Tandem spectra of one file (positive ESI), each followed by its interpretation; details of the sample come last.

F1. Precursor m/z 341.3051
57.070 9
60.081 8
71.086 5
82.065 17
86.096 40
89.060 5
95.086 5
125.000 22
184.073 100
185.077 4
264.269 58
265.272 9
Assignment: By mass alone: 86.096 C5H12N+, 82.065 C5H8N+, 71.086 C5H11+, 60.081 C3H10N+, 57.070 C4H9+. Formula: undetermined. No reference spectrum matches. RT 3.3 min.

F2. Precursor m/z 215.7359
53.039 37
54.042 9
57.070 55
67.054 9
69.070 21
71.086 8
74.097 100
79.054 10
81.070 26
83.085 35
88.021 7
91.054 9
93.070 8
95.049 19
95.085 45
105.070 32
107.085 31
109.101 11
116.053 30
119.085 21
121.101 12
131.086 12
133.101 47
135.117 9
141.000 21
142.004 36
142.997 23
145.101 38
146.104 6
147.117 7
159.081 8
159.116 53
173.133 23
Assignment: Formula: undetermined. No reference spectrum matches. RT 2.1 min.

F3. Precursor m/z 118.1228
58.065 19 C3H8N+ (loss of C3H8O)
59.073 22
72.081 28 C4H10N+ (loss of C2H6O)
74.097 12 C4H12N+ (loss of C2H4O)
91.054 5
100.112 61 C6H14N+ (loss of H2O)
118.123 100 precursor
Assignment: [M+H]+ of C6H15NO, probably N,N-Diethylethanolamine, CCN(CC)CCO. Class: Organonitrogen compounds. (p = 0.80). RT 9.8 min.
Candidates for C6H15NO [M+H]+, with the chance of each: N,N-Diethylethanolamine, CCN(CC)CCO: 80% | not listed: 20%

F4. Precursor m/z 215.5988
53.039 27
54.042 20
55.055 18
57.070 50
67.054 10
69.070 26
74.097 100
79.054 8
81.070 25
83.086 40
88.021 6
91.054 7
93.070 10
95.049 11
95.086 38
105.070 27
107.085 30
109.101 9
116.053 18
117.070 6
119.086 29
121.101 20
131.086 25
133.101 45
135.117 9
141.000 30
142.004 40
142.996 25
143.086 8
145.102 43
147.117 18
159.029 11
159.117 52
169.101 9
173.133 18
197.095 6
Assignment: Formula: undetermined. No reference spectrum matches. RT 2.1 min.

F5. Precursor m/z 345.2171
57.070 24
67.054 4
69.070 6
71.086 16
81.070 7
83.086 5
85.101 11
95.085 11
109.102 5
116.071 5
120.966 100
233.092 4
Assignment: Composition C16H35NaO4P+; not identified further. Another ion of the same compound would help confirm this. Some main peaks are unassigned, so the spectrum may be mixed. RT 2.3 min.

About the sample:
Source: Mus musculus
Study design: Study of how hypoxia-inducible factor 1 mediated protection against oxygen-induced retinopathy in newborn mice involves serine and 1-carbon metabolism. Untargeted metabolite profiling compares mice given a hypoxia mimetic with controls, in plasma and retina.
Preparation in this study: Untargeted LC-MS/MS in positive mode with inclusion-list MS2; plasma and retina extracts from newborn mice.
Sample metadata: material: retina; method: positive mode LC-MS/MS
Dataset: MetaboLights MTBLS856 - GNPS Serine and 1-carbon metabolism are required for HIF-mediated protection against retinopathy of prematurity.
Keywords: GNPS Metabolomics MetaboLights
Accession: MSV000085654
